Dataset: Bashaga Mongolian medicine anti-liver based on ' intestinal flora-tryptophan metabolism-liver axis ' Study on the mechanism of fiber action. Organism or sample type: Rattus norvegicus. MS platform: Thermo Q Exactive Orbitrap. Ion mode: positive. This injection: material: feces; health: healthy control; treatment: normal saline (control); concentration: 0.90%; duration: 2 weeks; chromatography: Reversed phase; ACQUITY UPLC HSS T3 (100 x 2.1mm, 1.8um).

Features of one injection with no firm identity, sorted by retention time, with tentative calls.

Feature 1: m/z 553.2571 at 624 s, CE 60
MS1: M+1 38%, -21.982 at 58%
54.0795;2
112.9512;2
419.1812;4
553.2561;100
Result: Best ion formula, uncertain: C33H38NaO6+.

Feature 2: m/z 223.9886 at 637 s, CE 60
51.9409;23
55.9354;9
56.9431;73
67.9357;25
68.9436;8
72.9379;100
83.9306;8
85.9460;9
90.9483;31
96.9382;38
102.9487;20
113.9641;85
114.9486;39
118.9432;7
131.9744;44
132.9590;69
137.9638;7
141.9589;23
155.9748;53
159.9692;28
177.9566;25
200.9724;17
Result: Reads as inorganic or metal-containing ion. Confidence 0.80.

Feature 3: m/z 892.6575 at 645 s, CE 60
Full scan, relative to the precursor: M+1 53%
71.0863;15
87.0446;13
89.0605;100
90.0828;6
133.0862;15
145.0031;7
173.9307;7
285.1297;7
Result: C44H94NO16+; most likely C44H90O16 as [M+NH4]+. No structure assigned. Confidence 0.88.
Structure candidates for C44H90O16 [M+NH4]+, most likely first: 48% CCCCCCCCCCCCCCOCCOCCOCCOCCOCCOCCOCCOCCOCCOCCOCCOCCOCCOCCOCCO | 52% other
Assigned peaks: 71.0863 C5H11+ | 87.0446 C4H7O2+ | 89.0605 C4H9O2+ | 133.0862 C6H13O3+ | 285.1297 C21H17O+

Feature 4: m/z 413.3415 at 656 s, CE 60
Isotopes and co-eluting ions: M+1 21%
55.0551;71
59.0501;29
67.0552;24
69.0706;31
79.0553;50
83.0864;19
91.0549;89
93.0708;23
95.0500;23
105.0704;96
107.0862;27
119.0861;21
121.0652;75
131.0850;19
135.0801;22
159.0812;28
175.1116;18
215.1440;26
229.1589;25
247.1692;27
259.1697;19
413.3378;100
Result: Tentative formulas, best first: C28H45O2+ (77% of fragment height). Under C28H45O2+: main product ions: 259.1697 C17H23O2+, 215.1440 C15H19O+, 159.0812 C11H11O+, 121.0652 C8H9O+, 119.0861 C9H11+, 107.0862 C8H11+, 105.0704 C8H9+, 95.0500 C6H7O+, 93.0708 C7H9+, 91.0549 C7H7+, 83.0864 C6H11+, 79.0553 C6H7+, 69.0706 C5H9+, 67.0552 C5H7+, 59.0501 C3H7O+, 55.0551 C4H7+. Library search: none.

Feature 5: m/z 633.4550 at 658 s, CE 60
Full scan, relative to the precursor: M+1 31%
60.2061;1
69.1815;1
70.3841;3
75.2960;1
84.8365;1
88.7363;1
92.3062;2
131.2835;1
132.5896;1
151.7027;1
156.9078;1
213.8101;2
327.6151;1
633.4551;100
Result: Ion formula C32H66NaO10+; adduct and structure open. Another ion of the same compound would help confirm this.

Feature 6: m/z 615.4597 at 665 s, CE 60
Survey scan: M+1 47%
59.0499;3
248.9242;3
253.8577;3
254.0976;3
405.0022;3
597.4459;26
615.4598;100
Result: Ion formula C36H64NaO6+; adduct and structure open. A better scan would help confirm this.

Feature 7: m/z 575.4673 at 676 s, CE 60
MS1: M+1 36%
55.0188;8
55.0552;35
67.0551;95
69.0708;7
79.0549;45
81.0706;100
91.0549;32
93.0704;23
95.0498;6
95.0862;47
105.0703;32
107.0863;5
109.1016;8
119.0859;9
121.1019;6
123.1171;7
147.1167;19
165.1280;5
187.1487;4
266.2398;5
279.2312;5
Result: Best ion formula, uncertain: C36H63O5+. Confidence 0.88.
Assigned peaks: 55.0188 C3H3O+ | 55.0552 C4H7+ | 67.0551 C5H7+ | 69.0708 C5H9+ | 79.0549 C6H7+ | 81.0706 C6H9+ | 91.0549 C7H7+ | 93.0704 C7H9+ | 95.0498 C6H7O+ | 95.0862 C7H11+ | 105.0703 C8H9+ | 107.0863 C8H11+ | 109.1016 C8H13+ | 119.0859 C9H11+ | 121.1019 C9H13+ | 123.1171 C9H15+ | 147.1167 C11H15+ | 165.1280 C11H17O+ | 187.1487 C14H19+

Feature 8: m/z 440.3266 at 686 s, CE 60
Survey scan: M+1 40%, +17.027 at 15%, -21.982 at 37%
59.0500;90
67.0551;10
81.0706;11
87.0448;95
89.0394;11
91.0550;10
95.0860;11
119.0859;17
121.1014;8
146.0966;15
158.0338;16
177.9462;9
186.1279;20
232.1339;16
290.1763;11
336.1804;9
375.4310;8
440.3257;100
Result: By mass alone: 121.1014 C9H13+, 119.0859 C9H11+, 95.0860 C7H11+, 91.0550 C7H7+, 89.0394 C7H5+, 87.0448 C4H7O2+, 81.0706 C6H9+, 67.0551 C5H7+, 59.0500 C3H7O+. No formula scored well. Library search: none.

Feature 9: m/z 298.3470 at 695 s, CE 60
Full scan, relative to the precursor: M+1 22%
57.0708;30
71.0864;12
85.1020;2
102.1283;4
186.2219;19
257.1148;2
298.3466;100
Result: By mass alone: 102.1283 C6H16N+, 85.1020 C6H13+, 71.0864 C5H11+, 57.0708 C4H9+. No formula scored well. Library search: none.

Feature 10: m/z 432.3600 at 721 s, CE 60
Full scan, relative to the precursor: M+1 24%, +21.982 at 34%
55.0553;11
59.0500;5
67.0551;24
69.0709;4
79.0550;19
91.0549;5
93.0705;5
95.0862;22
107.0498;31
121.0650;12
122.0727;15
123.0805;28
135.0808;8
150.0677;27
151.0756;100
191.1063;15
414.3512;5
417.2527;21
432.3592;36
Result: Tentative formulas, best first: C26H46N3O2+ (90% of fragment height). The first would be C26H45N3O2 as [M+H]+. Under C26H46N3O2+: main product ions: 414.3512 C26H44N3O+, 151.0756 C9H11O2+, 150.0677 C7H8N3O+, 135.0808 C9H11O+, 123.0805 C8H11O+, 122.0727 C6H8N3+, 121.0650 C8H9O+, 107.0498 C7H7O+, 95.0862 C7H11+, 93.0705 C7H9+, 91.0549 C7H7+, 79.0550 C6H7+, 69.0709 C5H9+, 67.0551 C5H7+, 59.0500 C3H7O+, 55.0553 C4H7+. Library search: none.

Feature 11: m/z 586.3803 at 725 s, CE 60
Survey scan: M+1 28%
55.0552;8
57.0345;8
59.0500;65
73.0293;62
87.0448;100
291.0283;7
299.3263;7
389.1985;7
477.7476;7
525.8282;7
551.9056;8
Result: Best ion formula, uncertain: C27H56NO12+. The call may need more than this one scan. Confidence 0.80.
Assigned peaks: 55.0552 C4H7+ | 57.0345 C3H5O+ | 59.0500 C3H7O+ | 73.0293 C3H5O2+ | 87.0448 C4H7O2+

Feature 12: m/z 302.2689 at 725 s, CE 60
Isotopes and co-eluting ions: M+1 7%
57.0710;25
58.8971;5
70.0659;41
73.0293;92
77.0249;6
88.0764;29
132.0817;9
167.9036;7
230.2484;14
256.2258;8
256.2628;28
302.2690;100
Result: C17H36NO3+; most likely C17H35NO3 as [M+H]+. No structure assigned. Confidence 0.74.
Assigned peaks: 57.0710 C4H9+ | 70.0659 C4H8N+ | 73.0293 C3H5O2+ | 88.0764 C4H10NO+ | 230.2484 C14H32NO+ loss of C3H4O2 | 302.2690 C17H36NO3+ precursor

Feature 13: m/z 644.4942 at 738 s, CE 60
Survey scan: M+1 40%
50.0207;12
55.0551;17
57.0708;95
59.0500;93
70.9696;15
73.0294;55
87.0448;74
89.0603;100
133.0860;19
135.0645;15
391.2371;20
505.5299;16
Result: C32H70NO11+; most likely C32H66O11 as [M+NH4]+. No structure assigned. Confidence 0.75.
Structure candidates for C32H66O11 [M+NH4]+, most likely first: 61% CCCCCCCCCCCCOCCOCCOCCOCCOCCOCCOCCOCCOCCOCCO | 39% other
Assigned peaks: 55.0551 C4H7+ | 57.0708 C4H9+ | 59.0500 C3H7O+ | 73.0294 C3H5O2+ | 87.0448 C4H7O2+ | 89.0603 C4H9O2+ | 133.0860 C6H13O3+

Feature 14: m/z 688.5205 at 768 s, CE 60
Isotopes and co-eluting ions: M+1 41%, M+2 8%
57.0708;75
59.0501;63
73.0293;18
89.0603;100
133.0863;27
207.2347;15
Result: C34H74NO12+; most likely C34H70O12 as [M+NH4]+. No structure assigned. Class: Organooxygen compounds. Confidence 0.79.
Structure candidates for C34H70O12 [M+NH4]+, most likely first: 44% CCCCCCCCCCCCOCCOCCOCCOCCOCCOCCOCCOCCOCCOCCOCCO | 56% other
Assigned peaks: 57.0708 C4H9+ | 59.0501 C3H7O+ | 73.0293 C3H5O2+ | 89.0603 C4H9O2+ | 133.0863 C6H13O3+

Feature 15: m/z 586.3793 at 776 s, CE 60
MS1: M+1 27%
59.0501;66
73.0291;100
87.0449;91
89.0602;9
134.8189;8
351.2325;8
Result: By mass alone: 89.0602 C4H9O2+, 87.0449 C4H7O2+, 73.0291 C3H5O2+. No formula scored well. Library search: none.
